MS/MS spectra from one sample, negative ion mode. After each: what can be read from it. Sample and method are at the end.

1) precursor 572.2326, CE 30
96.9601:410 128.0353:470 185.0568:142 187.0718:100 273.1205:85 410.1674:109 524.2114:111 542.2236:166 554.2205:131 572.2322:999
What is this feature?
By mass alone: 128.0353 C5H6NO3-. Retention 0.7 min.

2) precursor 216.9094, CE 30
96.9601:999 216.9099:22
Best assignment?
Reads as inorganic or metal-containing ion. Retention 0.8 min.

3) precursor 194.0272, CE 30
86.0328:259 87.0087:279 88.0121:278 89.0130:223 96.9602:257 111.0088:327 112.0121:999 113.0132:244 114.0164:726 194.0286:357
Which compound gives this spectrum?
No confident match or formula. Retention 1.0 min.

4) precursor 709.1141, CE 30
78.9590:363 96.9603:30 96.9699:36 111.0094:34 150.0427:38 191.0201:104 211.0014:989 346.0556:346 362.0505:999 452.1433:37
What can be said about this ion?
Unknown. Retention 1.0 min.

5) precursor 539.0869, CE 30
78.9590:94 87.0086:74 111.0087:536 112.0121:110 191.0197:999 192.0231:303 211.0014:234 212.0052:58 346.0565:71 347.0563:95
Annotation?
C16H21N5O14P-; most likely C16H22N5O14P as [M-H]-. No structure assigned. What was isolated is the M+1 isotope of that ion. Retention 1.0 min.

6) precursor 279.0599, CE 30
128.0353:999 [C5H6NO3-] 279.0602:44 [C10H12N2NaO6- precursor]
Best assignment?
C10H12N2NaO6-; most likely C10H14N2O6 as [M+Na-2H]-. No structure assigned. Another ion of the same compound would help confirm this. Retention 1.0 min.

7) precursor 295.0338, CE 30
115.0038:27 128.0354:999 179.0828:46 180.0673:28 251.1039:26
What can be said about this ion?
By mass alone: 128.0354 C5H6NO3-. Tentative formulas, best first: C8H12N2O8P- (score 0.24, explains 66%). Retention 1.0 min.

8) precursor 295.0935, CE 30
71.0139:206 [C3H3O2-] 71.0250:137 [C2H3N2O-] 88.0404:196 [C3H6NO2-] 115.0037:582 [C4H3O4-] 128.0353:258 [C5H6NO3-] 145.0621:133 [C5H9N2O3-] 179.0826:999 [C9H11N2O2-] 180.0668:660 [C9H10NO3-] 251.1038:627 [C12H15N2O4- (loss of CO2)] 295.0938:453 [C13H15N2O6- precursor]
Which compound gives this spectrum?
Likely Tyrosyl-Aspartate, NC(Cc1ccc(O)cc1)C(=O)NC(CC(=O)O)C(=O)O or a close isomer (C13H16N2O6, [M-H]-). Retention 1.0 min.
Candidates for C13H16N2O6 [M-H]-, with the chance of each: Tyrosyl-Aspartate, NC(Cc1ccc(O)cc1)C(=O)NC(CC(=O)O)C(=O)O, p=75% | none of these, p=25%

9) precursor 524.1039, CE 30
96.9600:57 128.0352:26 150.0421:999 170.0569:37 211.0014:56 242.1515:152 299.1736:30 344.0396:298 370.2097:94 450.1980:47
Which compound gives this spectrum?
Neutral losses: C6H12O6 to 344.0396. Retention 1.0 min.

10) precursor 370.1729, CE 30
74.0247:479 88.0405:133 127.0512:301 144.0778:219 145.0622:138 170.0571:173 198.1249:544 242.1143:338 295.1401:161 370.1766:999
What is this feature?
Neutral losses: C2H5NO2 to 295.1401. By mass alone: 170.0571 C6H8N3O3-, 145.0622 C5H9N2O3-, 144.0778 C5H10N3O2-, 127.0512 C5H7N2O2-, 88.0405 C3H6NO2-, 74.0247 C2H4NO2-. Possible markers: 74.0247 (glycinate). Tentative formulas, best first: C15H24N5O6- (score 0.16, explains 80%). Retention 1.1 min.

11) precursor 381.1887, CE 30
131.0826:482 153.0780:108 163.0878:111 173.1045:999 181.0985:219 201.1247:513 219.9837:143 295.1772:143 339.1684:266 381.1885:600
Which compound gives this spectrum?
Neutral losses: C6H12O6 to 201.1247. By mass alone: 173.1045 C6H13N4O2-, 153.0780 C6H9N4O-, 131.0826 C5H11N2O2-. Retention 1.3 min.

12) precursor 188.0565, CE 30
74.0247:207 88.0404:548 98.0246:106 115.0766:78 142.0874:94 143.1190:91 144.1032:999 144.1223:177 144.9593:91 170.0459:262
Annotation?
The ion is C7H10NO5-. The spectrum may be mixed. Retention 1.3 min.

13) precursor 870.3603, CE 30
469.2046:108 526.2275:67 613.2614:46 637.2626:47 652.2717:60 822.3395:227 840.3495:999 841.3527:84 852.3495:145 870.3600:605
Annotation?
Neutral losses: H2O to 852.3495, CH2O to 840.3495. Retention 1.4 min.

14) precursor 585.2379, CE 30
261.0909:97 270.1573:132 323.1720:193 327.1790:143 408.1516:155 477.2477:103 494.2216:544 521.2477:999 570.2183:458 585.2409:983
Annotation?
Unassigned. Retention 1.4 min.

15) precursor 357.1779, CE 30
88.0405:179 [C3H6NO2-] 127.0514:503 [C5H7N2O2-] 145.0617:250 [C5H9N2O3-] 155.0830:213 [C7H11N2O2-] 167.0465:197 [C7H7N2O3-] 171.0778:387 [C7H11N2O3-] 252.1358:231 [C12H18N3O3-] 313.1157:999 [C12H17N4O6- (loss of C3H8)] 327.1675:936 [C14H23N4O5- (loss of CH2O)] 357.1797:493 [C15H25N4O6- precursor]
Which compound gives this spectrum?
Best ion formula, uncertain: C15H25N4O6-. Retention 1.5 min.

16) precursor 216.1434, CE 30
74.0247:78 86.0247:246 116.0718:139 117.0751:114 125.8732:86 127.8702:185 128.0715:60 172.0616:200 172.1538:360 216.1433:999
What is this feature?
The ion is C10H19N2O3-. What was isolated is the M+1 isotope of that ion. The spectrum may be mixed. Retention 1.7 min.

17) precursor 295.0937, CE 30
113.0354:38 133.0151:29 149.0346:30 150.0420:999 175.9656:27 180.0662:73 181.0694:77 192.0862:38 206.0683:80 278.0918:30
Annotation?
Best ion formula, uncertain: C13H15N2O6-. A better scan would help confirm this. Retention 1.8 min.

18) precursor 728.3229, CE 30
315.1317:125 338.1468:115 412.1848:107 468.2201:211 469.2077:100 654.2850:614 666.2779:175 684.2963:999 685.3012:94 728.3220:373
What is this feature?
Tentative formulas, best first: C37H50N3O10S- (score 0.25, explains 81%). Retention 1.8 min.

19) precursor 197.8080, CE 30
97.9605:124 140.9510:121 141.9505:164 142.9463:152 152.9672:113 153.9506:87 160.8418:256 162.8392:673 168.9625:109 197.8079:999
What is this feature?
Reads as inorganic or metal-containing ion. Retention 1.9 min.

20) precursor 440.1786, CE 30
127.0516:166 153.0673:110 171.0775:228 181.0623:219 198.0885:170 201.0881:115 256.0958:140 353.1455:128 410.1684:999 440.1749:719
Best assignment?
Neutral losses: CH2O to 410.1684. By mass alone: 171.0775 C7H11N2O3-, 153.0673 C7H9N2O2-, 127.0516 C5H7N2O2-. Tentative formulas, best first: C18H26N5O8- (score 0.22, explains 77%). Retention 1.9 min.

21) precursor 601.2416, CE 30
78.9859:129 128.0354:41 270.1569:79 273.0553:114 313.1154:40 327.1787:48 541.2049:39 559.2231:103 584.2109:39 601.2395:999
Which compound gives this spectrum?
By mass alone: 128.0354 C5H6NO3-. Retention 1.9 min.

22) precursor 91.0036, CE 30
43.0189:32 44.9982:999 [CHO2- (loss of CH2O2)] 45.0232:33
Best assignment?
The ion is C2H3O4-. A better scan would help confirm this. Retention 2.0 min.

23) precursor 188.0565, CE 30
71.0502:217 [C4H7O-] 97.0292:131 [C5H5O2- (loss of C2H5NO3)] 100.0405:72 [C4H6NO2- (loss of C3H4O3)] 110.0611:287 [C6H8NO- (loss of CH2O4)] 115.0400:999 [C5H7O3- (loss of C2H3NO2)] 126.0564:85 [C6H8NO2- (loss of CH2O3)] 141.8684:147 144.9593:318 154.0511:71 188.0564:626 [C7H10NO5- precursor]
Best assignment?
C7H10NO5-; most likely C7H11NO5 as [M-H]-. No structure assigned. Retention 2.0 min.

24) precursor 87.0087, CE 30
41.0032:22 [C2HO- (loss of CH2O2)] 43.0189:37 [C2H3O- (loss of CO2)] 87.0087:999 [C3H3O3- precursor]
Which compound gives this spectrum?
The ion is C3H3O3-. Retention 2.0 min.

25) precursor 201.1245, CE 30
87.0563:32 [C3H7N2O-] 87.9143:28 89.0243:27 [C3H5O3-] 100.9536:57 130.0875:142 [C6H12NO2- (loss of C3H5NO)] 144.9433:117 156.9438:41 157.1348:544 [C8H17N2O- (loss of CO2)] 172.9394:32 201.1248:999 [C9H17N2O3- precursor]
Identity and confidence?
C9H17N2O3-; most likely C9H18N2O3 as [M-H]-. No structure assigned. A better scan would help confirm this. Retention 2.2 min.
Candidates for C9H18N2O3 [M-H]-, with the chance of each: Ala-Ile, CCC(C)C(NC(=O)C(C)N)C(=O)O, p=12% | Ala-Leu, CC(C)CC(NC(=O)C(C)N)C(=O)O, p=10% | none of these, p=78%

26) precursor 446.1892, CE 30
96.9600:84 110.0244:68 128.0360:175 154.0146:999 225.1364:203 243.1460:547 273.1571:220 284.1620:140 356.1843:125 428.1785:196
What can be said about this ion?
Neutral losses: H2O to 428.1785. By mass alone: 154.0146 C6H4NO4-, 110.0244 C5H4NO2-. Retention 2.3 min.

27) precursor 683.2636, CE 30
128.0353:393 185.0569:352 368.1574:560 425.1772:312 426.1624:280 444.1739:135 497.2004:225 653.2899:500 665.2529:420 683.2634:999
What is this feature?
Neutral losses: H2O to 665.2529. By mass alone: 128.0353 C5H6NO3-. Retention 2.3 min.

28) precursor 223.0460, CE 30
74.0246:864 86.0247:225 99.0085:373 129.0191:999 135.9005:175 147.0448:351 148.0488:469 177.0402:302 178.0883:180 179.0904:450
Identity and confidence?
The ion is C7H11O8-. Some main peaks are unassigned, so the spectrum may be mixed. Retention 2.4 min.

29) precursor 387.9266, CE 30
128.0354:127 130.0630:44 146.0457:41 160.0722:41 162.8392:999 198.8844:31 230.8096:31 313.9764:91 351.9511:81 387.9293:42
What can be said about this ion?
Reads as inorganic or metal-containing ion. Retention 2.5 min.

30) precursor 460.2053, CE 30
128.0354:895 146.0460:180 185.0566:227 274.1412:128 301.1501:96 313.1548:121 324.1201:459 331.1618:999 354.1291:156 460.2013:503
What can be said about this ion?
Neutral losses: C5H7NO3 to 331.1618. By mass alone: 146.0460 C5H8NO4-, 128.0354 C5H6NO3-. Retention 2.6 min.

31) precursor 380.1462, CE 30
86.0248:175 [C3H4NO2-] 104.0354:734 [C3H6NO3-] 127.0507:169 [C5H7N2O2-] 128.0354:999 [C5H6NO3-] 153.0669:589 [C7H9N2O2-] 164.0722:704 [C9H10NO2-] 167.0460:300 [C7H7N2O3-] 271.0150:184 275.1042:274 [C14H15N2O4-] 318.1451:652 [C16H20N3O4- (loss of CH2O3)]
What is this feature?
Tentatively Phe-Glu-Ser, NC(Cc1ccccc1)C(=O)NC(CCC(=O)O)C(=O)NC(CO)C(=O)O or a related isomer (C17H23N3O7, [M-H]-). Likely class: Polypeptides. Retention 2.7 min.
Candidates for C17H23N3O7 [M-H]-, with the chance of each: Phe-Glu-Ser, NC(Cc1ccccc1)C(=O)NC(CCC(=O)O)C(=O)NC(CO)C(=O)O, p=53% | none of these, p=47%

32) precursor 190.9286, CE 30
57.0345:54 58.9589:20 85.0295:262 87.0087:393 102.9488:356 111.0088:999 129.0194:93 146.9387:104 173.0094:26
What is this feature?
Reads as inorganic or metal-containing ion. The spectrum may be mixed. Retention 2.8 min.

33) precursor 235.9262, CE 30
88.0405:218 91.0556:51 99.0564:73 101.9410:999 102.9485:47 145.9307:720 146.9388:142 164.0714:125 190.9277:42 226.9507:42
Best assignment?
Reads as inorganic or metal-containing ion. Retention 2.8 min.

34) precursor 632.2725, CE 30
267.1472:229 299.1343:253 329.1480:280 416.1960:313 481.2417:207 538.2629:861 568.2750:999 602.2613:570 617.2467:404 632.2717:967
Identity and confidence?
Neutral losses: CH2O to 602.2613. Retention 2.8 min.

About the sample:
Source: Lacticaseibacillus casei
Instrument: Thermo Orbitrap Exploris 120
Material: bacterial cells
Method: negative ion mode, reversed phase
Medium: MRS
Time: 2 hours
Genotype: evolved strain
Dose: 1.5 mM
Treatment: hydrogen peroxide oxidative stress
Dataset: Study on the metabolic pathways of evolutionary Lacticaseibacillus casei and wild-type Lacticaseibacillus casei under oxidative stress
